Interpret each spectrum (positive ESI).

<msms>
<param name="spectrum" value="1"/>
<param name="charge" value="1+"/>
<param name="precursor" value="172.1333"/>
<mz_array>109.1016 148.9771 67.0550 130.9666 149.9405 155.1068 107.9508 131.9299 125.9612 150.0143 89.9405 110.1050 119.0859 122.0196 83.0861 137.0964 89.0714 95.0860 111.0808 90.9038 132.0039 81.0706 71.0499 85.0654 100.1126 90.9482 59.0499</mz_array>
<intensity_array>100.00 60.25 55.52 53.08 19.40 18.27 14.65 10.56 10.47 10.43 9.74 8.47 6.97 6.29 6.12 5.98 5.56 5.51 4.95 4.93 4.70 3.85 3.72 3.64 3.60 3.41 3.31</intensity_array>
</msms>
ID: C9H18NO2+; most likely C9H14O2 as [M+NH4]+. No structure assigned. Much of the strong signal is not assigned to this ion. tR 279 s.

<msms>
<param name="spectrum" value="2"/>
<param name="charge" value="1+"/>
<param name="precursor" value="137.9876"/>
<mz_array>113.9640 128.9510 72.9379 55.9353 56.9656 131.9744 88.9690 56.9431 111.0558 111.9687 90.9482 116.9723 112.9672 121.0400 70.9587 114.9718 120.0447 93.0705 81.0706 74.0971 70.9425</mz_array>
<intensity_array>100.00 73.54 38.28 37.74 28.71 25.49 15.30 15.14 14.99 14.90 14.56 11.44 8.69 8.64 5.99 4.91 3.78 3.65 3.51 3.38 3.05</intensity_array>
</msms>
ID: Likely inorganic or metal-containing ion. tR 286 s.

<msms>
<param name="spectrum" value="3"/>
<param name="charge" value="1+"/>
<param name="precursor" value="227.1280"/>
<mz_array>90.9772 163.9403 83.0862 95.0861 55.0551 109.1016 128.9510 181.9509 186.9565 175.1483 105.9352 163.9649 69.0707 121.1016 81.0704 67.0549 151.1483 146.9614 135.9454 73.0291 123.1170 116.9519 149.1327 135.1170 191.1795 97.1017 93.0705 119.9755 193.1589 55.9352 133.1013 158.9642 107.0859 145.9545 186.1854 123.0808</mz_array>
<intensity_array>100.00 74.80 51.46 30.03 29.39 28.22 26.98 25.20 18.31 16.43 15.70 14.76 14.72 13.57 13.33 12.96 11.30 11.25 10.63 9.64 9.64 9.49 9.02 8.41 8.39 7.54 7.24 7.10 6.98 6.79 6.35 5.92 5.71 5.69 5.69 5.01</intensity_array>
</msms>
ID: C12H19O4+; most likely C12H18O4 as [M+H]+. No structure assigned. Much of the strong signal is not assigned to this ion. tR 289 s.

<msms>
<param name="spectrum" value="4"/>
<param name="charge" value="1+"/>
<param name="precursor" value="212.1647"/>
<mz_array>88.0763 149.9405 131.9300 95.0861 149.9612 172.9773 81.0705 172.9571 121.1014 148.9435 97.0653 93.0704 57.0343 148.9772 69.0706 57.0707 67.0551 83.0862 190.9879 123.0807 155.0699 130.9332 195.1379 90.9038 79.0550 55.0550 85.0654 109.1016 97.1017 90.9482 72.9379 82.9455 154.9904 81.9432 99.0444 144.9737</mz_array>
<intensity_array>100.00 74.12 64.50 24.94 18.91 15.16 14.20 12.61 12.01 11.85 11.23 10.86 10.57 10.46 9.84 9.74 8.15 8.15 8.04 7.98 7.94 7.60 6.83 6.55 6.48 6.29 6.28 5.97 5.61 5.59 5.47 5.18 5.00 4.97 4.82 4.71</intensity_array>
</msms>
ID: Ion formula C12H22NO2+; adduct and structure open. Much of the strong signal is not assigned to this ion. tR 291 s.

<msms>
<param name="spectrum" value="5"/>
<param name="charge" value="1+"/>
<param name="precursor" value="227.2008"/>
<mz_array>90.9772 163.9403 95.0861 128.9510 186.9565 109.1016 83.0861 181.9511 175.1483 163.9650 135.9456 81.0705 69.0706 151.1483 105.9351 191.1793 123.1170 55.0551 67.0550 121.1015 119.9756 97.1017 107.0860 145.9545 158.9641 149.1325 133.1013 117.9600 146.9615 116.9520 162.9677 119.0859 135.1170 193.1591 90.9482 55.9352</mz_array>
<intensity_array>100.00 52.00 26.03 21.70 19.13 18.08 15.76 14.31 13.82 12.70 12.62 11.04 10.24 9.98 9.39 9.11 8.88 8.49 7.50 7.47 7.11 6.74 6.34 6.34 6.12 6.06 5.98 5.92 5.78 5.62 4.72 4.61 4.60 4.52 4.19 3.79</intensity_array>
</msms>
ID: C14H27O2+; most likely C14H26O2 as [M+H]+. No structure assigned. Much of the strong signal is not assigned to this ion. tR 299 s.

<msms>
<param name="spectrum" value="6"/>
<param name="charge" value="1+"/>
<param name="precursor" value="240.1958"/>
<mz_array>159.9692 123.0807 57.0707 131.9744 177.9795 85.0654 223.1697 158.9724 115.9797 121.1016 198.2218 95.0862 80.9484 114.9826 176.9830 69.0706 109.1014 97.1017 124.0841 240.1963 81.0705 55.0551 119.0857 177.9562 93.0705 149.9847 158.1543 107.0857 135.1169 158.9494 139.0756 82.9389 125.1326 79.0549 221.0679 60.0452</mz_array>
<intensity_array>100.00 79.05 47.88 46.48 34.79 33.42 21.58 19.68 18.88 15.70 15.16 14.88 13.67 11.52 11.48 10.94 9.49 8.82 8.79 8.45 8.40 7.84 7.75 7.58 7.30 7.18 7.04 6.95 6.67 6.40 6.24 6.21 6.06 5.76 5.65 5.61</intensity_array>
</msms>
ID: C14H26NO2+; most likely C14H22O2 as [M+NH4]+. No structure assigned. Much of the strong signal is not assigned to this ion. tR 300 s.

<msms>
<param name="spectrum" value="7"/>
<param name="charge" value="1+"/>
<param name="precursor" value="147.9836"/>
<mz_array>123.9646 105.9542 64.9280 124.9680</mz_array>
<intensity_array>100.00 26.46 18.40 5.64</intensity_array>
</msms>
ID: Likely inorganic or metal-containing ion. tR 313 s.

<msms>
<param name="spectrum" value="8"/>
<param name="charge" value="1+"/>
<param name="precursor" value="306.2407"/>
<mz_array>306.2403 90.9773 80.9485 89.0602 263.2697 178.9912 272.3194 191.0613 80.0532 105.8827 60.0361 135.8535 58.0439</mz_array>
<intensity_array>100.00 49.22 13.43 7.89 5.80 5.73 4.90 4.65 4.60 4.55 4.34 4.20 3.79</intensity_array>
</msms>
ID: Ion formula C17H33NNaO2+; adduct and structure open. Another ion of the same compound would help confirm this. tR 322 s.

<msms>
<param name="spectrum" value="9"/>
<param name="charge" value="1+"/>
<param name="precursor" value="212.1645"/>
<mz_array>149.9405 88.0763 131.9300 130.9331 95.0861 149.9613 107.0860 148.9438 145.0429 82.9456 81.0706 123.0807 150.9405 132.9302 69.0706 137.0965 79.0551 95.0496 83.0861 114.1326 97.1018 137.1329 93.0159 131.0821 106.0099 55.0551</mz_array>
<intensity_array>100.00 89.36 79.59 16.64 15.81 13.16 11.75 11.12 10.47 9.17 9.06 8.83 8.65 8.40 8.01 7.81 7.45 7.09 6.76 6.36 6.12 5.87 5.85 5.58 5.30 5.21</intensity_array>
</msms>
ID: Ion formula C12H22NO2+; adduct and structure open. Much of the strong signal is not assigned to this ion. tR 328 s.

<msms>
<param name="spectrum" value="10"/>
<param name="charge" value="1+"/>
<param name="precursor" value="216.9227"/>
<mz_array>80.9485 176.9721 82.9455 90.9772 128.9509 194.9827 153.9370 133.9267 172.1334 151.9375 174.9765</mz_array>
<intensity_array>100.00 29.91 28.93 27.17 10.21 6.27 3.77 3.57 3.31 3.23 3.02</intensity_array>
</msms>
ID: Reads as salt cluster ion (C2O2ClF3Na3+). tR 349 s.

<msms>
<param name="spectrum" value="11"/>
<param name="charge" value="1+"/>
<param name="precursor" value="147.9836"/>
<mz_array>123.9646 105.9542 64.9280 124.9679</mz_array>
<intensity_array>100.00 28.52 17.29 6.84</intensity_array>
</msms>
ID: Likely inorganic or metal-containing ion. tR 365 s.

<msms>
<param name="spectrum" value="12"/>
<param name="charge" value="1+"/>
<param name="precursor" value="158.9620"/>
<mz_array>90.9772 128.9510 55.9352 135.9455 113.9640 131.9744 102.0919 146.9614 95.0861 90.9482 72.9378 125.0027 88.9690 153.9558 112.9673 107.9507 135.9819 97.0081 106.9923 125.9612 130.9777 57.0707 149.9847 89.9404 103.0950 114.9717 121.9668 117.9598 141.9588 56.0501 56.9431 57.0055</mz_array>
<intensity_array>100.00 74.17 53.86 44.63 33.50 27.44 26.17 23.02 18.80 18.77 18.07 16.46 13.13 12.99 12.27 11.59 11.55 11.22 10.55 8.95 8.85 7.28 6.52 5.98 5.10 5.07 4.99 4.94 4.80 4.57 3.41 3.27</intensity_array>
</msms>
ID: Likely inorganic or metal-containing ion. tR 367 s.

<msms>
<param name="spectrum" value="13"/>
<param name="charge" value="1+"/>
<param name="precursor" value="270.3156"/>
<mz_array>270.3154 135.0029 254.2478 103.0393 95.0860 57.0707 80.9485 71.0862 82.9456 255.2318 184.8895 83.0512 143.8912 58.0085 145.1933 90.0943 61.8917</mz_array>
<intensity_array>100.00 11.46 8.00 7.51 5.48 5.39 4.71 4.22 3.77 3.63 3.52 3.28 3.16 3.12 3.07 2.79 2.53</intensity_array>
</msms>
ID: Ion formula C18H40N+; adduct and structure open. tR 371 s.

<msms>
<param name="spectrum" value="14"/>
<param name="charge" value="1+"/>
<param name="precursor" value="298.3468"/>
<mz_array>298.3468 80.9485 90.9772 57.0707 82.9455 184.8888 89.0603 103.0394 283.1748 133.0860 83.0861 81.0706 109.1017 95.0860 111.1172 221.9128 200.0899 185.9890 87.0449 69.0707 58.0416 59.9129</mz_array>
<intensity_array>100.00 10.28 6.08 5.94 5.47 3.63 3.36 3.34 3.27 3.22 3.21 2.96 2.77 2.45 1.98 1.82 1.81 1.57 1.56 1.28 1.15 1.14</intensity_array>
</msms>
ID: Tentative composition C20H44N+. tR 382 s.

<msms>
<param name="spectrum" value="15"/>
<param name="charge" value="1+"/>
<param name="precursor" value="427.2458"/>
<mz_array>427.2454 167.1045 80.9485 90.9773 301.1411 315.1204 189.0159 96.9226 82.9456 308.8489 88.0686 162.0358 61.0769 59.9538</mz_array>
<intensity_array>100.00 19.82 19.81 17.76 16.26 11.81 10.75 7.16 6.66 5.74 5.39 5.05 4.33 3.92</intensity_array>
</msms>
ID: Ion formula C24H36NaO5+; adduct and structure open. A better scan would help confirm this. tR 392 s.

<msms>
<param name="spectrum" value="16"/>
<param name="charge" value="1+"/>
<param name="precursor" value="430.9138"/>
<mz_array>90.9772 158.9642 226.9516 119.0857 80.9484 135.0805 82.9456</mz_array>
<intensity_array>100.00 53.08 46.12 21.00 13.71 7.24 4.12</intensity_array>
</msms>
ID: Reads as salt cluster ion (C6H6O12Na7+). tR 411 s.

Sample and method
Instrument: Q Exactive
Study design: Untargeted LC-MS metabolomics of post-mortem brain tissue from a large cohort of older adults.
Sample: run type: blank
Project: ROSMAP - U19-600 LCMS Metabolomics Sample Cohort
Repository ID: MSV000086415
